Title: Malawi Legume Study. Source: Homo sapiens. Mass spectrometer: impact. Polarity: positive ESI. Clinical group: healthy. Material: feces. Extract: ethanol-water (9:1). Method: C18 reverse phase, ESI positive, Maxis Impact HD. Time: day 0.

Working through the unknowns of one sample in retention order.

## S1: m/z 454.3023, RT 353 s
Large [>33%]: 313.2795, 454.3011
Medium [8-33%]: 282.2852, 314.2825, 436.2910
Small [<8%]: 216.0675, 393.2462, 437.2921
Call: Best ion formula, uncertain: C22H46O7P+. The selected precursor is its M+1 isotope peak.

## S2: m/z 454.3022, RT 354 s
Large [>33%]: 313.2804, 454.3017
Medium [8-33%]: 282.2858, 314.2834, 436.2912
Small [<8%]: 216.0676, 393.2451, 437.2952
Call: Best ion formula, uncertain: C22H46O7P+. The selected precursor is its M+1 isotope peak.

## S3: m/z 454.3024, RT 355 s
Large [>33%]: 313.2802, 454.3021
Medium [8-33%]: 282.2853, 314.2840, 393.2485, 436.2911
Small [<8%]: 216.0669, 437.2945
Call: Losses from the precursor: H2O to 436.2911, C2H8NO4P to 313.2802. No confident formula. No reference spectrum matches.

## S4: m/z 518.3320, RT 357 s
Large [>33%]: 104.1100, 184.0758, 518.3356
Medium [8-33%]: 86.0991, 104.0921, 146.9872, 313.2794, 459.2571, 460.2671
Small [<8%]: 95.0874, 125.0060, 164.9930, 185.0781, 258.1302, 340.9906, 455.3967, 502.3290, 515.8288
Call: Losses from the precursor: C3H9N to 459.2571. Low-mass fragments fit 95.0874 C7H11+. No confident formula. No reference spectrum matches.

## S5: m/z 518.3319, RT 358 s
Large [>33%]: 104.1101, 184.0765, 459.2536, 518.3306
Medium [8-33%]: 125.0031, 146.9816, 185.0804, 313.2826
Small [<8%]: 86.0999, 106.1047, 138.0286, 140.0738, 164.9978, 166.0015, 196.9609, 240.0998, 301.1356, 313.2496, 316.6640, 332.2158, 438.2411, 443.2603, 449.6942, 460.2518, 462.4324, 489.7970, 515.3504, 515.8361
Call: Tentatively the lipid LPC 18:3 (C26H48NO7P, [M+H]+). A better scan would help confirm this.
Peak formulas, by exact mass: 184.0765 = C12H10NO+; 240.0998 = C8H19NO5P+; 438.2411 = C23H37NO5P+ (loss of C3H12O2); 459.2536 = C23H40O7P+ (loss of C3H9N); 460.2518 = C22H39NO7P+ (loss of C4H10); 518.3306 = precursor

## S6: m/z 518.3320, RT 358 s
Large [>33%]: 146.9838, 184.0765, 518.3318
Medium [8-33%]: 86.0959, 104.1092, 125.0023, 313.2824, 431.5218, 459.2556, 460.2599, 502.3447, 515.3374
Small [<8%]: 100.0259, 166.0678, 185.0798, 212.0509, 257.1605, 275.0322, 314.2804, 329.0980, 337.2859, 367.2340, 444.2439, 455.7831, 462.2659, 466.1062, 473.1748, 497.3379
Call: Tentatively the lipid LPC 18:3 (C26H48NO7P, [M+H]+). A better scan would help confirm this.
Peak formulas, by exact mass: 86.0959 = C5H12N+; 146.9838 = C4H4O4P+; 184.0765 = C12H10NO+; 337.2859 = C18H42O3P+ (loss of C8H7NO4); 459.2556 = C23H40O7P+ (loss of C3H9N); 518.3318 = precursor

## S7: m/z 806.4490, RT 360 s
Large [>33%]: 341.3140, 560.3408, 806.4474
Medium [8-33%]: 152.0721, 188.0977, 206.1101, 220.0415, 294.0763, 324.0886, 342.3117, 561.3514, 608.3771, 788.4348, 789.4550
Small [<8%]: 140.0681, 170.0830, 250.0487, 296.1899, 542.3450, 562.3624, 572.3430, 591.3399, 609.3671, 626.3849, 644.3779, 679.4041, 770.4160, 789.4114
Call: Losses from the precursor: H2O to 788.4348. No confident formula. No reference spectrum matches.

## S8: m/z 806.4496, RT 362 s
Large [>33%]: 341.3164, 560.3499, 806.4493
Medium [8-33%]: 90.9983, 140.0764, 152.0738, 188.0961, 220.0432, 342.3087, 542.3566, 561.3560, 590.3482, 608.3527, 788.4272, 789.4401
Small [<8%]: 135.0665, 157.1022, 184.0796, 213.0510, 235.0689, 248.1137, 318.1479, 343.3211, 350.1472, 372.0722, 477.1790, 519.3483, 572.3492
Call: Low-mass fragments fit 157.1022 C12H13+. No confident formula. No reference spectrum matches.

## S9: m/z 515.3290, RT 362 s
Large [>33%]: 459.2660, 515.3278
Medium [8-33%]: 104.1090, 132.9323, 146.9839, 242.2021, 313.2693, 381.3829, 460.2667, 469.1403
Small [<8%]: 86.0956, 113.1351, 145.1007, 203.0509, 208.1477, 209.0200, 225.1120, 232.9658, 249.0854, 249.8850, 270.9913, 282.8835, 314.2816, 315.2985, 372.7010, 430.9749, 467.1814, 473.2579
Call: Losses from the precursor: C4H8 to 459.2660. Low-mass fragments fit 104.1090 C5H14NO+, 86.0956 C5H12N+. No confident formula. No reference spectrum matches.

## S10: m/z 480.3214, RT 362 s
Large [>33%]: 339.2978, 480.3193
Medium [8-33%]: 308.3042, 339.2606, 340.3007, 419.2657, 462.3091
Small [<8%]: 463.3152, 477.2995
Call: Losses from the precursor: H2O to 462.3091. Candidate ion formulas, none certain: C27H43N3NaO3+, score 0.10. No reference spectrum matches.

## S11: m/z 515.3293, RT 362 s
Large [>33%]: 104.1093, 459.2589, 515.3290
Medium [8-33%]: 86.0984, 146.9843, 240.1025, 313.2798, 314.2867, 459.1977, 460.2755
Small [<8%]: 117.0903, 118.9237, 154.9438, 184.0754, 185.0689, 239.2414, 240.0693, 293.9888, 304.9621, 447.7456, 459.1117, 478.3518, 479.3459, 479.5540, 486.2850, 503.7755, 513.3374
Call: Ion formula C29H49NaO4P+; adduct and structure open. This ion alone may not settle the call. Much of the strong signal is not assigned to this ion.

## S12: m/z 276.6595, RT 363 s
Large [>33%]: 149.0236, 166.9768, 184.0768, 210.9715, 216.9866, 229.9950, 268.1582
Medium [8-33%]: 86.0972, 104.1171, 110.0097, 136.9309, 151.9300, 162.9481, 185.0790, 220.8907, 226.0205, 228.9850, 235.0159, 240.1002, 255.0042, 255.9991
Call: No confident formula. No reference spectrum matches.

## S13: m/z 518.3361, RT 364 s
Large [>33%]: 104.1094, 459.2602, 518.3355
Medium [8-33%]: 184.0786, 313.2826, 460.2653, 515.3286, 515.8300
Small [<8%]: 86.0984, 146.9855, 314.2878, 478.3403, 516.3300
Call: Losses from the precursor: C3H9N to 459.2602. Low-mass fragments fit 86.0984 C5H12N+. No confident formula. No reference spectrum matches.

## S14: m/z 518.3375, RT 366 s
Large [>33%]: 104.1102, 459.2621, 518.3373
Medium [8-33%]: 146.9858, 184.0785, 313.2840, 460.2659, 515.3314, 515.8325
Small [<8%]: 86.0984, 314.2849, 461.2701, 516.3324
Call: Losses from the precursor: C3H9N to 459.2621. Low-mass fragments fit 86.0984 C5H12N+. No confident formula. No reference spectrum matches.

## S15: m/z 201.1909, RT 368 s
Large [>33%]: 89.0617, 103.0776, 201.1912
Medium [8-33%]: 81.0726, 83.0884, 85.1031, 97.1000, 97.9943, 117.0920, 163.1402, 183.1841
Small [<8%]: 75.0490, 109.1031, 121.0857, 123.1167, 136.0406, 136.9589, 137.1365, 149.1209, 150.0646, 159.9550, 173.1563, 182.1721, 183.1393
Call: No confident formula. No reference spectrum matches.

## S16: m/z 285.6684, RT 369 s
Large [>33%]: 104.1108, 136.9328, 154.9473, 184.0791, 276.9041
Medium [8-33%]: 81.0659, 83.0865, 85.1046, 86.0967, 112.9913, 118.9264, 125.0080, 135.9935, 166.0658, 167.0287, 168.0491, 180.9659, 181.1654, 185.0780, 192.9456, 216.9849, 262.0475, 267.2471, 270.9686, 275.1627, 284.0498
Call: Low-mass fragments fit 83.0865 C6H11+. No confident formula. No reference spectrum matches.

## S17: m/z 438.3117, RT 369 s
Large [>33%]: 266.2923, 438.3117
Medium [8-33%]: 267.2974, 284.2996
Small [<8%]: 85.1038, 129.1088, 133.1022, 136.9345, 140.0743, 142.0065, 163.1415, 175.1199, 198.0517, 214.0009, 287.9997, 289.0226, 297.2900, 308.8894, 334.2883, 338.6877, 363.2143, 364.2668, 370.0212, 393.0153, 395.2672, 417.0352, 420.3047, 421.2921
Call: Losses from the precursor: H2O to 420.3047. Low-mass fragments fit 133.1022 C10H13+. No confident formula. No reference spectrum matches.

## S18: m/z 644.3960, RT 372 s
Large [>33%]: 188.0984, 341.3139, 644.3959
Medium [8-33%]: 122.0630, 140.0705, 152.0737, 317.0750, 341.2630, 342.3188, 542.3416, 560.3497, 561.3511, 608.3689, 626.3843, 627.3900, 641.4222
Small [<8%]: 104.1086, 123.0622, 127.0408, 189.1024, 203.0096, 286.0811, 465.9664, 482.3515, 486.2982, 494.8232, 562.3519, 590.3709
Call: Losses from the precursor: H2O to 626.3843. Low-mass fragments fit 104.1086 C5H14NO+. No confident formula. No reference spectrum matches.

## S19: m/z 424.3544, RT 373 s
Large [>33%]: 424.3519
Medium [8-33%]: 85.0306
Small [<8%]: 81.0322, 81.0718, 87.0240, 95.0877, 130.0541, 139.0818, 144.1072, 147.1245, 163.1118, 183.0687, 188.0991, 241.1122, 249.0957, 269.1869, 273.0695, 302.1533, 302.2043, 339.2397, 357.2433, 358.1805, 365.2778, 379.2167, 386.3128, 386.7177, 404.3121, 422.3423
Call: Losses from the precursor: C3H9N to 365.2778. Low-mass fragments fit 147.1245 C5H15N4O+, 95.0877 C7H11+, 81.0718 C6H9+. No confident formula. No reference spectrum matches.
